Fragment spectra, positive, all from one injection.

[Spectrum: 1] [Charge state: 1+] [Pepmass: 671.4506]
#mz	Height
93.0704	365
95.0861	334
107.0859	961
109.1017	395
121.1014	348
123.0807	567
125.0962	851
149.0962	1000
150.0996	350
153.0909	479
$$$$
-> Formula candidates: C40H63O8+ (score 0.67, explains 88%). The first would be C40H62O8 as [M+H]+. Assuming C40H63O8+: peaks explained: 153.0909 C9H13O2+, 149.0962 C10H13O+, 125.0962 C8H13O+, 123.0807 C8H11O+, 121.1014 C9H13+, 109.1017 C8H13+, 107.0859 C8H11+, 95.0861 C7H11+, 93.0704 C7H9+. RT 12.0 min.

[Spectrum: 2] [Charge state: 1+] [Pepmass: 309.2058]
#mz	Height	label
71.0862	214	C5H11+
81.0705	350	C6H9+
83.0861	243	C6H11+
93.0704	279	C7H9+
95.0860	298	C7H11+
97.1016	229	C7H13+
107.0859	217	C8H11+
166.0944	220
292.1978	329
292.2275	1000
$$$$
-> Tentative composition C18H29O4+. RT 12.1 min.

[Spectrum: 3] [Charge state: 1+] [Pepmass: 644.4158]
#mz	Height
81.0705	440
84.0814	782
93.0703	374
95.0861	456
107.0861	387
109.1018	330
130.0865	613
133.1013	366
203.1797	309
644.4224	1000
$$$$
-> By mass alone: 133.1013 C10H13+, 130.0865 C6H12NO2+, 109.1018 C8H13+, 107.0861 C8H11+, 95.0861 C7H11+, 93.0703 C7H9+, 81.0705 C6H9+. RT 12.2 min.

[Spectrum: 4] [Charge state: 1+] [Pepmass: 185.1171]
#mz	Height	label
71.0498	833	C4H7O+
79.0548	507	C6H7+
81.0705	487	C6H9+
93.0703	756	C7H9+ loss of C3H8O3
97.1016	360	C7H13+ loss of C3H4O3
107.0859	448	C8H11+ loss of C2H6O3
121.1013	573	C9H13+ loss of CH2O2 + H2O
125.0962	410	C8H13O+ loss of C2H4O2
139.1117	1000	C9H15O+ loss of CH2O2
149.0961	370	C10H13O+ loss of 2 H2O
$$$$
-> C10H17O3+; most likely C10H16O3 as [M+H]+. No structure assigned. RT 12.2 min.

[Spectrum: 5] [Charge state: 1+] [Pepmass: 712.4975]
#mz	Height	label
95.0860	333	C7H11+
107.0859	678	C8H11+
109.1015	586	C8H13+
121.1013	320	C9H13+
123.0806	367	C8H11O+
125.0963	1000	C8H13O+
139.1118	526	C9H15O+
149.0961	712	C10H13O+
629.4384	535
647.4476	359
$$$$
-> Tentatively CC1CC(C)C(O)(CO)OC1C1CC(C)C(C2(C)CCC(C3(C)CC(C)C4(OC(CC5CCC(C)C(C(C)C(=O)O)O5)CCC4C)O3)O2)O1 or a related isomer (C39H66O10, [M+NH4]+). RT 12.2 min.
Possible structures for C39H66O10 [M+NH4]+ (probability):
- CC1CC(C)C(O)(CO)OC1C1CC(C)C(C2(C)CCC(C3(C)CC(C)C4(OC(CC5CCC(C)C(C(C)C(=O)O)O5)CCC4C)O3)O2)O1 7%
- COC1CC(CC2CCC(C)C(C(C)C(=O)O)O2)OC2(OC(C)(C3CCC(C)(C4OC(C5OC(O)C(C)CC5C)CC4C)O3)CC2C)C1C 6%
- none of these 87%

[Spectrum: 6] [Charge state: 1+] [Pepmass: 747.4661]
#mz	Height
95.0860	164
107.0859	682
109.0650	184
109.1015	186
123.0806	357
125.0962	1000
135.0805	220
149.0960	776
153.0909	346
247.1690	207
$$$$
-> By mass alone: 149.0960 C10H13O+, 135.0805 C9H11O+, 125.0962 C8H13O+, 123.0806 C8H11O+, 109.1015 C8H13+, 109.0650 C7H9O+, 107.0859 C8H11+, 95.0860 C7H11+. Formula candidates: C42H67O11+ (score 0.19, explains 96%); C35H72O14P+ (score 0.11, explains 96%). RT 12.2 min.

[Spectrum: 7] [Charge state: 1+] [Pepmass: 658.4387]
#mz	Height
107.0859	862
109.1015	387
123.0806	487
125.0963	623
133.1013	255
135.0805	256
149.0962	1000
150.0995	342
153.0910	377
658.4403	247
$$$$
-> By mass alone: 149.0962 C10H13O+, 135.0805 C9H11O+, 133.1013 C10H13+, 125.0963 C8H13O+, 123.0806 C8H11O+, 109.1015 C8H13+, 107.0859 C8H11+. Formula candidates: C31H64NO13+ (score 0.34, explains 83%). RT 12.3 min.

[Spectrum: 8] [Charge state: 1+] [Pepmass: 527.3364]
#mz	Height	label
81.0705	560	C6H9+
93.0704	685	C7H9+
95.0860	797	C7H11+
107.0859	1000	C8H11+
119.0858	610	C9H11+
121.1014	616	C9H13+
123.0806	681	C8H11O+
133.1012	613	C10H13+
161.0961	681	C11H13O+
491.2543	791
$$$$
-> Tentative composition C32H47O6+. RT 12.3 min.

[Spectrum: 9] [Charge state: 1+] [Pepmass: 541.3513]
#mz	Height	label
81.0705	524	C6H9+
83.0497	645	C5H7O+
93.0704	1000	C7H9+
95.0860	717	C7H11+
107.0860	679	C8H11+
121.0650	542	C8H9O+
121.1014	566	C9H13+
123.0806	704	C8H11O+
163.1117	552	C11H15O+
187.1117	568	C13H15O+
$$$$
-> C33H49O6+; most likely C33H48O6 as [M+H]+. No structure assigned. RT 12.3 min.
Possible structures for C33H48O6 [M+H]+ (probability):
- Leptomycin, CCC(C=CC1OC(=O)C=CC1C)=CC(C)CC=CC(C)=CC(C)C(=O)C(C)C(O)C(C)CC(C)=CC(=O)O 15%
- none of these 85%

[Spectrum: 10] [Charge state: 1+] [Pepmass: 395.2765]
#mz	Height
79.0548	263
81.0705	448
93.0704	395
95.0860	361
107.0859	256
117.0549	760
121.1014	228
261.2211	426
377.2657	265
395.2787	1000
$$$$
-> Losses from the precursor: H2O to 377.2657. By mass alone: 121.1014 C9H13+, 117.0549 C5H9O3+, 107.0859 C8H11+, 95.0860 C7H11+, 93.0704 C7H9+. RT 12.3 min.

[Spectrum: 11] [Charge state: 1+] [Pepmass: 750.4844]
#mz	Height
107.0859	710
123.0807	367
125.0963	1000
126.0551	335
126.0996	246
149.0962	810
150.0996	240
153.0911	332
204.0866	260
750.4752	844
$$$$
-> By mass alone: 149.0962 C10H13O+, 126.0551 C6H8NO2+, 125.0963 C8H13O+, 123.0807 C8H11O+, 107.0859 C8H11+. Formula candidates: C34H72NO16+ (score 0.45, explains 79%). RT 12.3 min.

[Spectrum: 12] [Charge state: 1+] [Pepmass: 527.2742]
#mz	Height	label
81.0705	260	C6H9+
93.0704	255	C7H9+
95.0861	307	C7H11+
107.0860	298	C8H11+
121.1014	284	C9H13+
277.1592	257	C20H21O+
400.1903	267	C26H26NO3+
418.2014	510	C26H28NO4+
491.2538	1000	C29H35N2O5+ loss of 2 H2O
509.2638	516	C29H37N2O6+ loss of H2O
$$$$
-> C29H39N2O7+; most likely C29H38N2O7 as [M+H]+. No structure assigned. RT 12.3 min.

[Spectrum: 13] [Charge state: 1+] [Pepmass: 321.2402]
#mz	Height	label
81.0705	131	C6H9+
93.0704	79	C7H9+
95.0860	153	C7H11+
105.0702	52	C8H9+
107.0859	82	C8H11+
109.1015	103	C8H13+
119.0858	52	C9H11+
121.1014	63	C9H13+
303.2308	99	C18H32NaO2+ loss of H2O
321.2395	1000	precursor
$$$$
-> Tentative composition C18H34NaO3+. This spectrum alone may not be enough to confirm it. RT 12.4 min.

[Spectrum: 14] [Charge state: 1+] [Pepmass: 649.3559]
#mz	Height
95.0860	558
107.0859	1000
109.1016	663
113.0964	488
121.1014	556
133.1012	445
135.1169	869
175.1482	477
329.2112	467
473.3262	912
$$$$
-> Losses from the precursor: C6H8O6 to 473.3262. By mass alone: 135.1169 C10H15+, 133.1012 C10H13+, 121.1014 C9H13+, 113.0964 C7H13O+, 109.1016 C8H13+, 107.0859 C8H11+, 95.0860 C7H11+. Formula candidates: C35H53O11+ (score 0.14, explains 100%). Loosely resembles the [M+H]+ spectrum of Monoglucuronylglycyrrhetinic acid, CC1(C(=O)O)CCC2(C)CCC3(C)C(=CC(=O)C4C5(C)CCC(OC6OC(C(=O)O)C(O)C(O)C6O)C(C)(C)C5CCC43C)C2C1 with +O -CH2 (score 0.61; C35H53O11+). RT 12.4 min.

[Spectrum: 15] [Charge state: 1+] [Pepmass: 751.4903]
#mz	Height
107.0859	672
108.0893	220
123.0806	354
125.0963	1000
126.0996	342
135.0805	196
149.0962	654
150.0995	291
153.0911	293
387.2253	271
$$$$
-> By mass alone: 149.0962 C10H13O+, 135.0805 C9H11O+, 125.0963 C8H13O+, 123.0806 C8H11O+, 107.0859 C8H11+. RT 12.5 min.

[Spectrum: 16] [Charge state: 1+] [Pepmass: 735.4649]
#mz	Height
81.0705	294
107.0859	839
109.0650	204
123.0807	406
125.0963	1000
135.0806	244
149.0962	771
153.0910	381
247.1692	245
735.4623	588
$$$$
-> By mass alone: 149.0962 C10H13O+, 135.0806 C9H11O+, 125.0963 C8H13O+, 123.0807 C8H11O+, 109.0650 C7H9O+, 107.0859 C8H11+, 81.0705 C6H9+. Formula candidates: C39H68NaO11+ (score 0.37, explains 97%). RT 12.5 min.

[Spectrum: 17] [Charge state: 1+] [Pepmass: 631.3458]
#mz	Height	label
95.0860	678	C7H11+
107.0859	936	C8H11+
109.1015	877	C8H13+
119.0857	800	C9H11+
121.1014	758	C9H13+
133.1013	1000	C10H13+
153.0546	652	C8H9O3+
161.1326	622	C12H17+
175.1481	663	C13H19+
235.1327	635	C14H19O3+
$$$$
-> Tentative composition C35H51O10+. RT 12.5 min.

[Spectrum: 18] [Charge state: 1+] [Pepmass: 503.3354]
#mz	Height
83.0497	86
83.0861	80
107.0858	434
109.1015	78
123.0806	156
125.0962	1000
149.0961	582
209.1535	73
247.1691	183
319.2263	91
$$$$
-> By mass alone: 149.0961 C10H13O+, 125.0962 C8H13O+, 123.0806 C8H11O+, 109.1015 C8H13+, 107.0858 C8H11+, 83.0861 C6H11+, 83.0497 C5H7O+. Formula candidates: C30H47O6+ (score 0.40, explains 100%). RT 12.5 min.

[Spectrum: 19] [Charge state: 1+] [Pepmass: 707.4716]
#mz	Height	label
81.0705	252	C6H9+
95.0859	286	C7H11+
107.0859	995	C8H11+
121.1014	272	C9H13+
123.0805	425	C8H11O+
125.0962	1000	C8H13O+
149.0961	840	C10H13O+
153.0909	410	C9H13O2+
167.1066	665	C10H15O2+
265.1793	468	C16H25O3+
$$$$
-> The ion is C40H67O10+. RT 12.6 min.
Possible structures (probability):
- Nigericin, COC1CC(CC2CCC(C)C(C(C)C(=O)O)O2)OC2(OC(C)(C3CCC(C)(C4OC(C5OC(O)(CO)C(C)CC5C)CC4C)O3)CC2C)C1C as [M+H-H2O]+ 30%
- COC1CC(CC2CCC(C)C(C(C)C(=O)O)O2)OC2(OC(C)(C3CCC(C)(C4OC(C5OC(C=O)C(C)CC5C)CC4C)O3)CC2C)C1C as [M+H]+ 14%
- Abierixin, COC1CC(CC(O)CCC(C)C=C(C)C(=O)O)OC2(OC(C)(C3CCC(C)(C4OC(C5OC(O)(CO)C(C)CC5C)CC4C)O3)CC2C)C1C as [M+H-H2O]+ 5%
- none of these 51%

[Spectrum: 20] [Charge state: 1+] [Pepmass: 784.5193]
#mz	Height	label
107.0858	655	C8H11+
109.0650	170	C7H9O+
123.0805	338	C8H11O+
125.0961	1000	C8H13O+
135.0804	204	C9H11O+
149.0960	704	C10H13O+
153.0909	388	C9H13O2+
171.1013	168	C9H15O3+
247.1690	196	C16H23O2+
657.4355	179	C39H61O8+
$$$$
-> Tentatively COC1CC(CC2CCC(C)C(C(C)C(=O)O)O2)OC2(OC(C)(C3CCC(C)(C4OC(C5OC(O)(COC(C)=O)C(C)CC5C)CC4C)O3)CC2C)C1C or a related isomer (C42H70O12, [M+NH4]+). RT 12.6 min.
Possible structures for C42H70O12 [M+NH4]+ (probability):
- COC1CC(CC2CCC(C)C(C(C)C(=O)O)O2)OC2(OC(C)(C3CCC(C)(C4OC(C5OC(O)(COC(C)=O)C(C)CC5C)CC4C)O3)CC2C)C1C 22%
- none of these 78%

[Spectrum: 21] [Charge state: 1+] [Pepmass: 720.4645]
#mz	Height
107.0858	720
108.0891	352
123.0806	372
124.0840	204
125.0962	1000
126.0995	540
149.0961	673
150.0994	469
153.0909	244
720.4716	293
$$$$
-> By mass alone: 149.0961 C10H13O+, 125.0962 C8H13O+, 123.0806 C8H11O+, 107.0858 C8H11+. RT 12.6 min.

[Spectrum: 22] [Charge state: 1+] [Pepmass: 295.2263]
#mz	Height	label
79.0548	279	C6H7+
81.0341	346	C5H5O+
81.0704	347	C6H9+
93.0703	378	C7H9+
95.0496	339	C6H7O+
105.0702	209	C8H9+
107.0859	275	C8H11+
151.1117	351	C10H15O+
161.1324	200	C12H17+
277.2160	1000	C18H29O2+ loss of H2O
$$$$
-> Tentatively the lipid FA 18:3;O (C18H30O3, [M+H]+). RT 12.6 min.

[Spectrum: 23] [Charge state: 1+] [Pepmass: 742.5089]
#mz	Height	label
95.0859	224	C7H11+
107.0858	744	C8H11+
123.0806	405	C8H11O+
125.0962	1000	C8H13O+
149.0960	755	C10H13O+
153.0909	440	C9H13O2+
167.1065	341	C10H15O2+
265.1796	250	C16H25O3+
657.4357	448	C39H61O8+ loss of CH11NO3
675.4465	225	C39H63O9+ loss of CH9NO2
$$$$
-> Tentatively Nigericin, COC1CC(CC2CCC(C)C(C(C)C(=O)O)O2)OC2(OC(C)(C3CCC(C)(C4OC(C5OC(O)(CO)C(C)CC5C)CC4C)O3)CC2C)C1C (C40H68O11, [M+NH4]+). RT 12.7 min.
Possible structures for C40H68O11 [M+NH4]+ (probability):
- Nigericin, COC1CC(CC2CCC(C)C(C(C)C(=O)O)O2)OC2(OC(C)(C3CCC(C)(C4OC(C5OC(O)(CO)C(C)CC5C)CC4C)O3)CC2C)C1C 53%
- Abierixin, COC1CC(CC(O)CCC(C)C=C(C)C(=O)O)OC2(OC(C)(C3CCC(C)(C4OC(C5OC(O)(CO)C(C)CC5C)CC4C)O3)CC2C)C1C 12%
- CC1CC(C)C(O)(CO)OC1C1CC(C)C(C2(C)CCC(C3(C)CC(C)C4(OC(CC5CCC(C)C(C(C)C(=O)O)O5)CC(CO)C4C)O3)O2)O1 4%
- none of these 31%

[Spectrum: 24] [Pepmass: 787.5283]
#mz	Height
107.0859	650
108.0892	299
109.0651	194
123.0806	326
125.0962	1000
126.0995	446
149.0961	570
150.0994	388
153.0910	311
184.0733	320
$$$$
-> By mass alone: 149.0961 C10H13O+, 125.0962 C8H13O+, 123.0806 C8H11O+, 109.0651 C7H9O+, 107.0859 C8H11+. RT 12.7 min.

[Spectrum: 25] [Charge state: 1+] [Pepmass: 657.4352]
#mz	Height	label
107.0859	772	C8H11+
108.0892	300
109.1014	579	C8H13+
123.0806	494	C8H11O+
125.0962	613	C8H13O+
126.0996	225
135.0804	241	C9H11O+
149.0961	1000	C10H13O+
150.0994	541
153.0909	389	C9H13O2+
$$$$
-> Tentatively C=CC=CCCC1OC2CCC3(C)OC4C(O)CC5(C)OC(CCC=C(C)C(C)=CC=O)C(C)CC5OC4CC3OC2CCC1(C)O or a related isomer (C39H60O8, [M+H]+). RT 12.7 min.
Possible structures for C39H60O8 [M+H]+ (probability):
- C=CC=CCCC1OC2CCC3(C)OC4C(O)CC5(C)OC(CCC=C(C)C(C)=CC=O)C(C)CC5OC4CC3OC2CCC1(C)O 21%
- C=CC=CCCC1CC(C)(O)CC2OC3CC4OC5CC(C)C(CCC=C(C)C(C)=CC=O)OC5(C)CC(O)C4OC3(C)CCC2O1 10%
- none of these 69%

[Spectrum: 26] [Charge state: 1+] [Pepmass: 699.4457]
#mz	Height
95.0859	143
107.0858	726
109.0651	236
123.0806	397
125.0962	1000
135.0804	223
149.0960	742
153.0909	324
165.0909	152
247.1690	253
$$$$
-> Formula candidates: C41H63O9+ (score 0.73, explains 100%). The first would be C41H62O9 as [M+H]+. Assuming C41H63O9+: main product ions: 247.1690 C16H23O2+, 165.0909 C10H13O2+, 153.0909 C9H13O2+, 149.0960 C10H13O+, 135.0804 C9H11O+, 125.0962 C8H13O+, 123.0806 C8H11O+, 109.0651 C7H9O+, 107.0858 C8H11+, 95.0859 C7H11+. RT 12.7 min.

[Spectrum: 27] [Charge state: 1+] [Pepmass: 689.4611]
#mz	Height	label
99.0808	265	C6H11O+
107.0859	937	C8H11+
109.1015	467	C8H13+
121.1013	295	C9H13+
123.0806	545	C8H11O+
125.0962	778	C8H13O+
135.0804	291	C9H11O+
149.0961	1000	C10H13O+
153.0909	546	C9H13O2+
167.1066	446	C10H15O2+
$$$$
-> The ion is C40H65O9+. RT 12.7 min.
Possible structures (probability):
- Nigericin, COC1CC(CC2CCC(C)C(C(C)C(=O)O)O2)OC2(OC(C)(C3CCC(C)(C4OC(C5OC(O)(CO)C(C)CC5C)CC4C)O3)CC2C)C1C as [M+H-2H2O]+ 29%
- COC1CC(CC2CCC(C)C(C(C)C(=O)O)O2)OC2(OC(C)(C3CCC(C)(C4OC(C5OC(C=O)C(C)CC5C)CC4C)O3)CC2C)C1C as [M+H-H2O]+ 5%
- none of these 66%

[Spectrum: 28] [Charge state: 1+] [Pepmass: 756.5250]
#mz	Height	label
107.0858	843	C8H11+
121.1013	268	C9H13+
123.0806	430	C8H11O+
125.0962	1000	C8H13O+
137.0961	247	C9H13O+
149.0960	738	C10H13O+
153.0909	520	C9H13O2+
167.1066	388	C10H15O2+
671.4514	567	C40H63O8+ loss of CH11NO3
689.4619	250	C40H65O9+ loss of CH9NO2
$$$$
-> C41H74NO11+; most likely C41H70O11 as [M+NH4]+. No structure assigned. RT 12.7 min.
Possible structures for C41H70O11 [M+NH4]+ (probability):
- COC1CC(CC2CCC(C)C(C(C)C(=O)O)O2)OC2(OC(C)(C3CCC(C)(C4OC(C5OC(CO)(OC)C(C)CC5C)CC4C)O3)CC2C)C1C 8%
- COCC1(O)OC(C2CC(C)C(C3(C)CCC(C4(C)CC(C)C5(OC(CC6CCC(C)C(C(C)C(=O)O)O6)CC(OC)C5C)O4)O3)O2)C(C)CC1C 4%
- COC(=O)C(C)C1OC(CC2CC(OC)C(C)C3(O2)OC(C)(C2CCC(C)(C4OC(C5OC(O)(CO)C(C)CC5C)CC4C)O2)CC3C)CCC1C (in silico) 4%
- COC1CC(CC(O)CCC(C)C=C(C)C(=O)O)OC2(OC(C)(C3CCC(C)(C4OC(C5OC(OC)(OC)C(C)CC5C)CC4C)O3)CC2C)C1C 4%
- none of these 80%

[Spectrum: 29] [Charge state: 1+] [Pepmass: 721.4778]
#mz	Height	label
93.0703	224	C7H9+
107.0859	849	C8H11+
108.0892	262
123.0806	435	C8H11O+
125.0962	1000	C8H13O+
126.0996	364
149.0961	800	C10H13O+
150.0994	299
153.0910	335	C9H13O2+
167.1068	292	C10H15O2+
$$$$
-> Tentative composition C39H71NaO8P+. This spectrum alone may not be enough to confirm it. RT 12.7 min.
Possible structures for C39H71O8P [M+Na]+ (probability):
- CCC=CCC=CCC=CCCCCCCCC(=O)OC(COC(=O)CCCCCCCCCCCCCCC)COP(=O)(O)OCC 25%
- CCCCCC=CCCCCCCCC(=O)OCC(COP(=O)(O)OCC)OC(=O)CCCCCCCC=CCC=CCCCCCC 3%
- none of these 72%

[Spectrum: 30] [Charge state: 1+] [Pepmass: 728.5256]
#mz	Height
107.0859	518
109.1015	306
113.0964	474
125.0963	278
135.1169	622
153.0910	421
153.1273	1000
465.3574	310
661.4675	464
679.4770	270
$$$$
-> By mass alone: 153.1273 C10H17O+, 135.1169 C10H15+, 125.0963 C8H13O+, 113.0964 C7H13O+, 109.1015 C8H13+, 107.0859 C8H11+. Formula candidates: C47H70NO5+ (score 0.17, explains 85%). RT 12.8 min.

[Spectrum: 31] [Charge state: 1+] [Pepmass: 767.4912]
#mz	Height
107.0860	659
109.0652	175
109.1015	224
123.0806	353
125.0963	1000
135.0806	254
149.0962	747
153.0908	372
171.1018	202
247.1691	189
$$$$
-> By mass alone: 171.1018 C9H15O3+, 149.0962 C10H13O+, 135.0806 C9H11O+, 125.0963 C8H13O+, 123.0806 C8H11O+, 109.1015 C8H13+, 109.0652 C7H9O+, 107.0860 C8H11+. RT 12.8 min.

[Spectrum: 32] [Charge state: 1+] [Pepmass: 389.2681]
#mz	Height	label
95.0860	374	C7H11+
107.0859	617	C8H11+
109.0652	281	C7H9O+
109.1016	710	C8H13+
110.1049	338
123.0805	344	C8H11O+
125.0963	457	C8H13O+
149.0962	1000	C10H13O+
150.0995	670
372.2594	346
$$$$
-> Tentative composition C24H37O4+. RT 12.8 min.

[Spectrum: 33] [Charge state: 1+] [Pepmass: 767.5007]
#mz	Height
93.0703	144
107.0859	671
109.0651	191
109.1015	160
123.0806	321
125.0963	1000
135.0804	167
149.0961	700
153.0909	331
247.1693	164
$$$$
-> By mass alone: 149.0961 C10H13O+, 135.0804 C9H11O+, 125.0963 C8H13O+, 123.0806 C8H11O+, 109.1015 C8H13+, 109.0651 C7H9O+, 107.0859 C8H11+, 93.0703 C7H9+. RT 12.8 min.

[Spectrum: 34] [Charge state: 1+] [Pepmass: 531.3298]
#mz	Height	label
85.0653	188	C5H9O+
99.0808	398	C6H11O+
107.0858	657	C8H11+
109.0650	558	C7H9O+
123.0806	475	C8H11O+
125.0961	225	C8H13O+
135.0804	1000	C9H11O+
153.0909	541	C9H13O2+
171.1018	260	C9H15O3+
187.1116	347	C13H15O+
$$$$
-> Tentative composition C31H47O7+. RT 12.8 min.

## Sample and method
Instrument: Q Exactive
Medium: modified maltose-yeast extract-malt extract agar
Run type: medium control
Title: Metabolomics of plant pathogen Streptomyces sp. 11-1-2
Keywords: Streptomyces, Phytotoxin, Plant pathogen, metabolomics
Repository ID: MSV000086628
